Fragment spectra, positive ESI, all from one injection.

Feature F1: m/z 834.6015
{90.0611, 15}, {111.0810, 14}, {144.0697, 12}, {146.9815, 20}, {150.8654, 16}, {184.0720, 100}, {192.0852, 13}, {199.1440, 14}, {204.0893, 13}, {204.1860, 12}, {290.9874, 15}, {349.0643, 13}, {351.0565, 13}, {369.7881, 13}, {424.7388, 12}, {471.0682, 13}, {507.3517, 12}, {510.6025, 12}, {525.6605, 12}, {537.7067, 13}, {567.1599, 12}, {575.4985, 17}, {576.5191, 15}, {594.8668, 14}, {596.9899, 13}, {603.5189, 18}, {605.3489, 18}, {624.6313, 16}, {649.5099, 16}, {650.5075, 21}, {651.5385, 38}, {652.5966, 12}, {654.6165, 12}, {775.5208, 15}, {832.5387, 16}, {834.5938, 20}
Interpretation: A weak lead: PC 40:6, C48H84NO8P, [M+H]+. Observed at 12.3 min.

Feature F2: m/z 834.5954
{105.1058, 7}, {124.9980, 14}, {146.9792, 16}, {184.0726, 100} (C5H15NO4P+), {259.1002, 8}, {275.2235, 8}, {280.9785, 8}, {347.1819, 7} (C13H32O8P+), {378.8446, 7}, {382.8178, 9}, {399.2797, 9}, {414.6522, 7}, {421.3088, 7}, {440.7191, 9}, {456.2711, 7}, {458.6506, 8}, {500.8550, 7}, {502.3264, 7} (C26H49NO6P+), {505.3413, 7} (C30H50O4P+), {527.6888, 7}, {575.5006, 10} (C37H67O4+), {601.5213, 7}, {614.2546, 8}, {629.5482, 7} (C41H73O4+), {637.8976, 7}, {643.3126, 7}, {647.9651, 7}, {649.5250, 15}, {651.5276, 32}, {651.9481, 7}, {652.5367, 25}, {652.6495, 7}, {690.6645, 7}, {734.6130, 8}, {775.5335, 14}, {832.5893, 13}
Interpretation: Ion C48H85NO8P+, likely [M+H]+ of C48H84NO8P; structure open. Class: Glycerophospholipids. Observed at 12.4 min.

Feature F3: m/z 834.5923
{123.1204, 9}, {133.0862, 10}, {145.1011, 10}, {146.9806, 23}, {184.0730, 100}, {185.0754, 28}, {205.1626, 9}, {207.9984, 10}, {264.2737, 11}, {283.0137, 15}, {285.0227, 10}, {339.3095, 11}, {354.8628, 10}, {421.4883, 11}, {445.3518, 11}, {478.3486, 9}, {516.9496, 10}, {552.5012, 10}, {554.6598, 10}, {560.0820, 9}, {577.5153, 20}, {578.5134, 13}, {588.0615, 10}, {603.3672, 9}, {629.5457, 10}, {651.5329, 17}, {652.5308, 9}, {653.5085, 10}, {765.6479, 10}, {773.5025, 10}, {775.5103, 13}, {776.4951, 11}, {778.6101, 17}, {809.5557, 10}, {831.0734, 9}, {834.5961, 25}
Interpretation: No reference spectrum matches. No confident formula. By mass alone: 145.1011 C11H13+, 133.0862 C6H13O3+. Observed at 12.4 min.

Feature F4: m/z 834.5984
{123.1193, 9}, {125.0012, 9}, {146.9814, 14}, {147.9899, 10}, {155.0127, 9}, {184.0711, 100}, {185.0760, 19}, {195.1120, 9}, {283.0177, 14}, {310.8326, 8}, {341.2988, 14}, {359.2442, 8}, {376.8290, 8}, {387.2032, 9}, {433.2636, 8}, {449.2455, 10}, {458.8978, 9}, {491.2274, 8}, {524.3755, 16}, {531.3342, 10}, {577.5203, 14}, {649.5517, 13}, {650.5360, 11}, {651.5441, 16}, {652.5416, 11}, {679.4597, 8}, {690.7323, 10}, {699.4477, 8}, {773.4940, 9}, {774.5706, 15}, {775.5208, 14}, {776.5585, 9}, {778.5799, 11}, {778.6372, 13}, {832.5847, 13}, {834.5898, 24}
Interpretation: Ion formula probably C48H85NO8P+. Observed at 12.9 min.

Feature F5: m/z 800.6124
{106.0527, 6}, {115.9665, 7}, {137.1252, 5}, {146.9797, 7}, {161.1355, 7}, {167.9772, 5}, {184.0734, 100} (C5H15NO4P+), {185.0793, 10}, {239.2307, 7}, {273.8716, 5}, {336.9420, 6}, {337.2837, 7}, {339.2878, 5} (C21H39O3+), {381.9267, 6}, {396.9448, 5}, {416.7095, 5}, {503.3435, 6}, {504.3486, 5}, {532.6793, 7}, {546.6370, 5}, {584.0294, 5}, {606.5674, 6}, {616.7629, 5}, {628.5276, 5}, {658.3871, 6}, {659.1227, 7}, {661.5829, 5}, {710.7519, 5}, {713.4233, 5}, {732.6724, 5}, {739.5083, 6}, {746.5065, 5}, {775.5490, 5}, {780.5285, 5}, {796.6108, 5}, {800.6177, 11} (C45H87NO8P+ (precursor))
Interpretation: Ion C45H87NO8P+, likely [M+H]+ of C45H86NO8P; structure open. Class: Glycerophospholipids. Observed at 13.2 min.

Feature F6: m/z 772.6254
{98.9827, 7}, {121.1015, 8} (C9H13+), {125.0092, 8}, {131.0803, 8}, {166.0585, 9}, {176.9862, 8}, {184.0735, 100} (C5H15NO4P+), {185.0758, 14}, {195.0019, 15}, {242.1732, 7} (C13H24NO3+), {261.1223, 9}, {286.8099, 7}, {289.0489, 8}, {341.2990, 9}, {348.1208, 7}, {349.2170, 8} (C24H29O2+), {374.9268, 10}, {375.2198, 7}, {385.2688, 19} (C18H42O6P+), {436.7879, 9}, {455.8078, 9}, {485.8827, 8}, {510.0049, 12}, {562.4211, 8} (C30H61NO6P+), {563.1859, 7}, {591.5468, 7}, {603.2896, 9}, {612.7609, 7}, {629.8454, 8}, {631.5798, 11} (C38H80O4P+), {633.5778, 8} (C41H77O4+), {683.9390, 11}, {770.1537, 10}, {770.2119, 8}, {770.5006, 14}, {770.5855, 7}
Interpretation: Probably PC O-36:2, C44H86NO7P, as [M+H]+. This scan alone may not settle the call. Observed at 13.3 min.

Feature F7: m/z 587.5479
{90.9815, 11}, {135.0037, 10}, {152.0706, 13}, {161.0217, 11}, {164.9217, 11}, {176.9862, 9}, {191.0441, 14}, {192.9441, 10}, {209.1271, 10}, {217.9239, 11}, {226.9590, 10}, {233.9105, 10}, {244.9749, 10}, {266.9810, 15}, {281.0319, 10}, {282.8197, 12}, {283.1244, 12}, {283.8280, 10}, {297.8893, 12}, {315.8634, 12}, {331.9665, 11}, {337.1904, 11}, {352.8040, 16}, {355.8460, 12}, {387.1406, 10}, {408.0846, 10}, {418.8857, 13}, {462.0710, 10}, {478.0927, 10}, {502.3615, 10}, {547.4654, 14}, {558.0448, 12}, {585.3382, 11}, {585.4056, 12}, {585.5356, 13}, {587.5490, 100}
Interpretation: The ion is C36H72N2NaO2+. This ion alone may not settle the call. Much of the strong signal is not assigned to this ion. Observed at 14.4 min.

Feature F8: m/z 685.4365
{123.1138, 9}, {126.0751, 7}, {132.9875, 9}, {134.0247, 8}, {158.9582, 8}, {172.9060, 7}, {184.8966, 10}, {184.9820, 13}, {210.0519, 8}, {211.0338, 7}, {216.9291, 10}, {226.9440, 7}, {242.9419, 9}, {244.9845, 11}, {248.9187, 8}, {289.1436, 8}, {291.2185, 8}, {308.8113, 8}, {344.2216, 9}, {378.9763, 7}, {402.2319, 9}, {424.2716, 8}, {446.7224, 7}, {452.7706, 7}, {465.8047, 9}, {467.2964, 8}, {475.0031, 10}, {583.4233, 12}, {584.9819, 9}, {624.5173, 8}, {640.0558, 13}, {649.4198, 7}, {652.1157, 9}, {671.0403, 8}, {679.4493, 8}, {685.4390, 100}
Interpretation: Ion formula probably C42H63NaO4P+. This ion alone may not settle the call. Observed at 14.8 min.

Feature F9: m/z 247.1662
{59.9286, 1}, {63.9058, 2}, {84.9054, 1}, {107.0607, 12} (C6H7N2+), {108.0621, 2}, {121.0731, 1}, {124.0874, 100} (C6H10N3+), {125.0901, 7}, {130.0820, 1}, {131.0667, 1}, {147.0859, 1}, {148.0866, 37} (C8H10N3+ loss of C4H9N3), {149.0884, 3}, {159.0906, 1}, {164.1177, 1}, {165.1131, 16} (C8H13N4+ loss of C4H6N2), {166.1129, 1}, {185.8886, 1}, {188.0466, 1}, {189.1117, 5}, {190.1151, 2}, {200.1228, 1}, {202.1608, 1}, {206.1416, 3}, {207.0372, 1}, {230.1352, 2}
Interpretation: Ion formula probably C12H19N6+. Observed at 16.3 min.

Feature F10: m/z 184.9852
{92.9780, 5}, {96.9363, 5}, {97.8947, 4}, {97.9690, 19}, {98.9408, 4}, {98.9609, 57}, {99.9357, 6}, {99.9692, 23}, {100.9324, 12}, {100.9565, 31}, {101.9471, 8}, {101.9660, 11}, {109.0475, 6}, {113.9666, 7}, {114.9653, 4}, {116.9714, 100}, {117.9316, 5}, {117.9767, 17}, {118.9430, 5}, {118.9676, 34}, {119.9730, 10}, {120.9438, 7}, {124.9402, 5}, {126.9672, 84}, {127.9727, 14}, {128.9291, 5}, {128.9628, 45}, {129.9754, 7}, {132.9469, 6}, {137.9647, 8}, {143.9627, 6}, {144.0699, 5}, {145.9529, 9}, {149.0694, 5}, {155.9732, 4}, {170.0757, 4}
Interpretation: Reads as inorganic or metal-containing ion. Observed at 16.3 min.

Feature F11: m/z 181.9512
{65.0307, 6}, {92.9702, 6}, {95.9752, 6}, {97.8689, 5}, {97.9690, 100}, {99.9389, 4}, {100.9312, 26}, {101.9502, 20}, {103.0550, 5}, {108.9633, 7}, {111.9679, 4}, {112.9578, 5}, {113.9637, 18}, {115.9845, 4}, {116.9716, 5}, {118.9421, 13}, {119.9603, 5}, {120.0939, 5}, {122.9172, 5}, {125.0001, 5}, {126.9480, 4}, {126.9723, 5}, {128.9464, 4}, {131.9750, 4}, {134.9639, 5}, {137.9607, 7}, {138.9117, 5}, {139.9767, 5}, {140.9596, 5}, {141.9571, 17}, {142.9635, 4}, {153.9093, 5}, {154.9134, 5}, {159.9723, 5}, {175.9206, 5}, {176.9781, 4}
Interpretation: Reads as inorganic or metal-containing ion. Observed at 16.7 min.

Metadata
Sample origin: Mus musculus
MS platform: maXis
Preparation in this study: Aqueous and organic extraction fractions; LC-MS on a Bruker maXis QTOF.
Extract: aqueous
Dataset: Mouse dataset
Tags: Mouse
Accession: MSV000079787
